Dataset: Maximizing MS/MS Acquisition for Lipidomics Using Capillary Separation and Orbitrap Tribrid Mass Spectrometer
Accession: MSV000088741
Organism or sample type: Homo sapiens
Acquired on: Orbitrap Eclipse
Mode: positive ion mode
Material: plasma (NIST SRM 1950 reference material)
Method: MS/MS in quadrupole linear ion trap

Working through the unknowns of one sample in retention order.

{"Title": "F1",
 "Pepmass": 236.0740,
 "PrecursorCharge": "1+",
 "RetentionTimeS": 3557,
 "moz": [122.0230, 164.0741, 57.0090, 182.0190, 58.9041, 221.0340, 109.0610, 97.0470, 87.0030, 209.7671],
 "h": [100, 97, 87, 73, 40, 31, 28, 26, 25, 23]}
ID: Likely formula C12H13NO2S ([M+H]+, ion C12H14NO2S+). Much of the strong signal is not assigned to this ion.

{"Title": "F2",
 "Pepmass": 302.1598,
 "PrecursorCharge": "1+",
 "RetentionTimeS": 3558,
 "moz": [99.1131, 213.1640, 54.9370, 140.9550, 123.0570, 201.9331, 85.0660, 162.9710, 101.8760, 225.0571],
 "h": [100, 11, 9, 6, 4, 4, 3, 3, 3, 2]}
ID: The ion is C14H24NO6+. A better scan would help confirm this. Much of the strong signal is not assigned to this ion.

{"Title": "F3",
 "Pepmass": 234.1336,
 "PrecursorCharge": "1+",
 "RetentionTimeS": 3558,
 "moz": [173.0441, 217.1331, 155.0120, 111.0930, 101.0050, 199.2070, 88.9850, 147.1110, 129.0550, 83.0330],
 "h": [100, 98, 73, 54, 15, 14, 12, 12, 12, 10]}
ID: Best ion formula, uncertain: C10H20NO5+. Much of the strong signal is not assigned to this ion.

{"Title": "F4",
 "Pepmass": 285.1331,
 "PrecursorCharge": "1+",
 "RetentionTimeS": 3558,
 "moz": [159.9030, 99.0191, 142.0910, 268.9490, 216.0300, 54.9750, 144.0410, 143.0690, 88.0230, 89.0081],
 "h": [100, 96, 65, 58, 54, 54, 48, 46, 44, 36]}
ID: No annotation.

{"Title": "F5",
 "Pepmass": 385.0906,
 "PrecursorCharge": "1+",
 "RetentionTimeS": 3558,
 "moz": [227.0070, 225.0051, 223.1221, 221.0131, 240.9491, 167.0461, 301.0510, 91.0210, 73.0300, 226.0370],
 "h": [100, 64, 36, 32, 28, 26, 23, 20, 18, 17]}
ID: Reads as siloxane background ion. A better scan would help confirm this. (p = 0.93)

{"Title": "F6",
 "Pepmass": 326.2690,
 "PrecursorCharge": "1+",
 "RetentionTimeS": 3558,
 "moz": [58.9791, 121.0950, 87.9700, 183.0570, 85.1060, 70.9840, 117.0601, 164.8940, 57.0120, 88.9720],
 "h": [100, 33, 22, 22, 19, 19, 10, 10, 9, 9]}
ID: Best ion formula, uncertain: C19H36NO3+. Much of the strong signal is not assigned to this ion.

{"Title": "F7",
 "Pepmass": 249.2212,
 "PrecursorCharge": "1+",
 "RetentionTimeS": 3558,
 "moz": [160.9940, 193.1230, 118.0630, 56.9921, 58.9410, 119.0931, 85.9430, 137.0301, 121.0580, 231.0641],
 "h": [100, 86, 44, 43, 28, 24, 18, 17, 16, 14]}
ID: Best ion formula, uncertain: C17H29O+. Another ion of the same compound would help confirm this. Much of the strong signal is not assigned to this ion.

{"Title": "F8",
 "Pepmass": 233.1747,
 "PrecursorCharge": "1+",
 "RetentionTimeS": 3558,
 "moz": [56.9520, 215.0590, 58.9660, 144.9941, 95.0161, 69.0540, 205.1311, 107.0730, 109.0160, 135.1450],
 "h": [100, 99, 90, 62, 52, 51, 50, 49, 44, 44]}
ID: Unassigned.

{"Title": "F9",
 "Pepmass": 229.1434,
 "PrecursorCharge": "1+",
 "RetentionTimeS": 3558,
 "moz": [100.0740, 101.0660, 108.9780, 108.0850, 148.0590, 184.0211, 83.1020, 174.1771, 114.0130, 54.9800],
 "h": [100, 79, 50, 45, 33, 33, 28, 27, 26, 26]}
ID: Best ion formula, uncertain: C12H21O4+. Another ion of the same compound would help confirm this. Much of the strong signal is not assigned to this ion.

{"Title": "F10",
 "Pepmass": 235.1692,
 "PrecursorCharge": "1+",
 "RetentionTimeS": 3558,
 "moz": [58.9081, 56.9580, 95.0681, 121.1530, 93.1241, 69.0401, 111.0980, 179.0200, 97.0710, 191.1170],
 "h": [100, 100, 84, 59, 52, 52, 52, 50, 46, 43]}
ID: Best ion formula, uncertain: C15H23O2+. Much of the strong signal is not assigned to this ion.

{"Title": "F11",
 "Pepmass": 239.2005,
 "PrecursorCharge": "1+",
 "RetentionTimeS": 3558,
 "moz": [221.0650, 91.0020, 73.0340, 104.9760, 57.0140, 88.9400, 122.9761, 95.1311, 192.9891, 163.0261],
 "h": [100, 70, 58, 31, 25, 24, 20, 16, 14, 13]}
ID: Best ion formula, uncertain: C15H27O2+. Much of the strong signal is not assigned to this ion.

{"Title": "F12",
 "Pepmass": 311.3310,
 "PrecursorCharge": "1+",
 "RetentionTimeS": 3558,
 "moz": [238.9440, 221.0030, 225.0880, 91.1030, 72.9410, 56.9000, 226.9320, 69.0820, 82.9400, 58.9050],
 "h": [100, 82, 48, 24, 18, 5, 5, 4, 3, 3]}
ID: Reads as siloxane background ion. A better scan would help confirm this. (p = 0.93)

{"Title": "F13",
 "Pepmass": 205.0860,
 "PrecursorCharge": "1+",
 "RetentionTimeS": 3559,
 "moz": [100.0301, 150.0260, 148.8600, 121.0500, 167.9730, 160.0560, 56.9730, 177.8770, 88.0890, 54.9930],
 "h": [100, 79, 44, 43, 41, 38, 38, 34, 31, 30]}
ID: Best ion formula, uncertain: C12H13O3+. Much of the strong signal is not assigned to this ion.

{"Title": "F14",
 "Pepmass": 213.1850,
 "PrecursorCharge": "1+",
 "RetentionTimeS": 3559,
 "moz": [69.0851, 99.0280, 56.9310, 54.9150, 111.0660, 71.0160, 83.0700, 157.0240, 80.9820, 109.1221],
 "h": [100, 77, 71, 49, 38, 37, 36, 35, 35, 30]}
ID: Best ion formula, uncertain: C13H25O2+. Much of the strong signal is not assigned to this ion.

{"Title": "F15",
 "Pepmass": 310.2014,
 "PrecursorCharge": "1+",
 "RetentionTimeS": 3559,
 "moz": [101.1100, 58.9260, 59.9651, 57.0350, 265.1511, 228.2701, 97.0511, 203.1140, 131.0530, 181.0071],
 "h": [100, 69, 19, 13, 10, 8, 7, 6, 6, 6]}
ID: Best ion formula, uncertain: C17H28NO4+. Much of the strong signal is not assigned to this ion.

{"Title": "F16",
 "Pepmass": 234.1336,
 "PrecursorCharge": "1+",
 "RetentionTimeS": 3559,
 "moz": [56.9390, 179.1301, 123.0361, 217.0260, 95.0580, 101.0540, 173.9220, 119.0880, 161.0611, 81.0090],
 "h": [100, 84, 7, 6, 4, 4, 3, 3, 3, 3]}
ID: Best ion formula, uncertain: C10H20NO5+. Much of the strong signal is not assigned to this ion.

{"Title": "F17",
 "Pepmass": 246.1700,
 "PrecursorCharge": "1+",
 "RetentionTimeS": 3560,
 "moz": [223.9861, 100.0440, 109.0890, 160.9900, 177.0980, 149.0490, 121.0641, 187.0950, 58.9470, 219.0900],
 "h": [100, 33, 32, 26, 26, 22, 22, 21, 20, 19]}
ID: Best ion formula, uncertain: C12H24NO4+. Much of the strong signal is not assigned to this ion.

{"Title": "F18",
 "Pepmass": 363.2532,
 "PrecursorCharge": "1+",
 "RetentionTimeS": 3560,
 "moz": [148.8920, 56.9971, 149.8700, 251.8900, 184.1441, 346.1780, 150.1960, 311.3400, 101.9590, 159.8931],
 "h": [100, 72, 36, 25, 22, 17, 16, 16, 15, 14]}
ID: Best ion formula, uncertain: C22H35O4+. Much of the strong signal is not assigned to this ion.

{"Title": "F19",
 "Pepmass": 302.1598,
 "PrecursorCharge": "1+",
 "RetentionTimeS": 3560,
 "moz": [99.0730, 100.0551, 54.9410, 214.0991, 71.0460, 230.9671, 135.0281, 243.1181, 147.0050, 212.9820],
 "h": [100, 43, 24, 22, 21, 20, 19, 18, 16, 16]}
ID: The ion is C14H24NO6+. A better scan would help confirm this. Much of the strong signal is not assigned to this ion.

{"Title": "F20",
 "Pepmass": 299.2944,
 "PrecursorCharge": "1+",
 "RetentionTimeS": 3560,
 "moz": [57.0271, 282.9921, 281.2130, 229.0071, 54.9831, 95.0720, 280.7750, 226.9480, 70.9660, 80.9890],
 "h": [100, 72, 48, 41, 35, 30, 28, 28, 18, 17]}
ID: Best ion formula, uncertain: C19H39O2+.

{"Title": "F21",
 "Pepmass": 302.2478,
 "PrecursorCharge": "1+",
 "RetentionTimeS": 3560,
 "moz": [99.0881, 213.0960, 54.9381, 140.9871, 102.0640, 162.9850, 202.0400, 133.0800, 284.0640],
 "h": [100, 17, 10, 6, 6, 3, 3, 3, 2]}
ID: Best ion formula, uncertain: C20H32NO+. Much of the strong signal is not assigned to this ion.

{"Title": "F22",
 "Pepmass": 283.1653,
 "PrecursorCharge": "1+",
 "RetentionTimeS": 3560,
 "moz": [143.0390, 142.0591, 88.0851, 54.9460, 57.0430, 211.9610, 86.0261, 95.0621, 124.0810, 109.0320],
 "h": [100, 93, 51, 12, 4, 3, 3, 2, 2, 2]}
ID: Best ion formula, uncertain: C14H23N2O4+. A better scan would help confirm this. Much of the strong signal is not assigned to this ion.

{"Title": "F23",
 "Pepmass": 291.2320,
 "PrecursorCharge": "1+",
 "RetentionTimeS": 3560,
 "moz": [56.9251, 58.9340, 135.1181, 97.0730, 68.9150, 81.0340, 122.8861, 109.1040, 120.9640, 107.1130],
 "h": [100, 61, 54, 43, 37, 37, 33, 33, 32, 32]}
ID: Best ion formula, uncertain: C19H31O2+. Much of the strong signal is not assigned to this ion.

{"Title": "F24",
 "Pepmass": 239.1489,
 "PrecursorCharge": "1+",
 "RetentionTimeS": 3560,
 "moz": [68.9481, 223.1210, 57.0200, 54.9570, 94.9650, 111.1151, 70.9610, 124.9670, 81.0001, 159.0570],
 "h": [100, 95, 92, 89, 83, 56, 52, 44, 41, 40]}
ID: Not annotated.

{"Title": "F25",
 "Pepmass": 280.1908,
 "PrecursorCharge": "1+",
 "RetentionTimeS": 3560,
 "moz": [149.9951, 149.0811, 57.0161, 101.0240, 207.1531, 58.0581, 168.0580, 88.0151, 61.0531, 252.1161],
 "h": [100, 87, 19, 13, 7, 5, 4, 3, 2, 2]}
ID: Best ion formula, uncertain: C16H26NO3+. Much of the strong signal is not assigned to this ion.

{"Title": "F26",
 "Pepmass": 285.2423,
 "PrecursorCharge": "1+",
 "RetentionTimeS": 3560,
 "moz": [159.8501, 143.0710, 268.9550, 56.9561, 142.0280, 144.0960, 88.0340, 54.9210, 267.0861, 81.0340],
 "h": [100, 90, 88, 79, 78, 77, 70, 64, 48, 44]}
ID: No annotation.

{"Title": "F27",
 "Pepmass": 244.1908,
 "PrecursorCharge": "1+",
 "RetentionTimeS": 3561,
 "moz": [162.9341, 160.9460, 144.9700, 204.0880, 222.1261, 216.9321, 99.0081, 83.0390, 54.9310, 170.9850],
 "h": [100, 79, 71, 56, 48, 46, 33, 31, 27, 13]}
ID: Best ion formula, uncertain: C13H26NO3+. Much of the strong signal is not assigned to this ion.

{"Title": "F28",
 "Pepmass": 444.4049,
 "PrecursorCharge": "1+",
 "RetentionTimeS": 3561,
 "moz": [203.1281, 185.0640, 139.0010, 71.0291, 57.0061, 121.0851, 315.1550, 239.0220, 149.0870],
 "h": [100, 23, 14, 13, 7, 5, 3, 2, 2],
 "assignment": ["C10H19O4+", "", "", "", "", "C5H13O3+", "", "", ""]}
ID: Best ion formula, uncertain: C26H54NO4+. Likely class: Fatty Acyls. (p = 0.70).
Chance of each structure for C26H50O4 [M+NH4]+: Dioctyl sebacate, CCCCCCCCOC(=O)CCCCCCCCC(=O)OCCCCCCCC, p=11%; 10-O-octan-2-yl 1-O-octyl decanedioate, CCCCCCCCOC(=O)CCCCCCCCC(=O)OC(C)CCCCCC, p=3%; none of these, p=86%

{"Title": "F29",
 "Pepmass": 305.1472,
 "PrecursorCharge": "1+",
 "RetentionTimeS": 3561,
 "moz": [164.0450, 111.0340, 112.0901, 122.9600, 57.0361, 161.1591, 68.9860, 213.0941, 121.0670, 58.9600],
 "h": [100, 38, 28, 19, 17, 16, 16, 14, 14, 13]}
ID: Best ion formula, uncertain: C14H22N2NaO4+. Another ion of the same compound would help confirm this. Much of the strong signal is not assigned to this ion.

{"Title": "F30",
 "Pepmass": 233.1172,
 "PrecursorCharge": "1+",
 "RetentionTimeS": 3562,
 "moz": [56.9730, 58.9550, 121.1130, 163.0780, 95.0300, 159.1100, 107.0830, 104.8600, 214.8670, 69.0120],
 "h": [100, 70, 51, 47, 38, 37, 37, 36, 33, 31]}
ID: Best ion formula, uncertain: C14H17O3+. Much of the strong signal is not assigned to this ion.

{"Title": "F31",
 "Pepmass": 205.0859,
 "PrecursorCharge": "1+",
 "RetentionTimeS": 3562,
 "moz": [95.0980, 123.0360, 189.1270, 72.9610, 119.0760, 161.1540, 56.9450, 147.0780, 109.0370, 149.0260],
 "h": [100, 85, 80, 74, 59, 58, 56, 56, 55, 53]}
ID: Best ion formula, uncertain: C12H13O3+. Much of the strong signal is not assigned to this ion.

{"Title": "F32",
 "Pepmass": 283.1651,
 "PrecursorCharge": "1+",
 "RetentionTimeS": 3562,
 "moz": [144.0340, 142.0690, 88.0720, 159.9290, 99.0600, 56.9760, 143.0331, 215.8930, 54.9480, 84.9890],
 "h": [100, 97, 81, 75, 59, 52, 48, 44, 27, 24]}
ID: Best ion formula, uncertain: C14H23N2O4+. A better scan would help confirm this. Much of the strong signal is not assigned to this ion.

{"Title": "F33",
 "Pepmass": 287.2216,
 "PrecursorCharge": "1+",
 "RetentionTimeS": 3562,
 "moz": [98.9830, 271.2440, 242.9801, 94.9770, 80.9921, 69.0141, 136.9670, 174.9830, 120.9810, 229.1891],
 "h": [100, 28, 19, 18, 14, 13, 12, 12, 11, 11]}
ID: Best ion formula, uncertain: C16H31O4+. Much of the strong signal is not assigned to this ion.

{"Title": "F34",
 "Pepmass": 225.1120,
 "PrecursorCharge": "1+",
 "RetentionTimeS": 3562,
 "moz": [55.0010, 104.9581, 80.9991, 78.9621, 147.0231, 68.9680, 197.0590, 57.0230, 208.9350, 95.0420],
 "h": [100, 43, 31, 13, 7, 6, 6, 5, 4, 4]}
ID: The ion is C12H17O4+. A better scan would help confirm this. Much of the strong signal is not assigned to this ion.
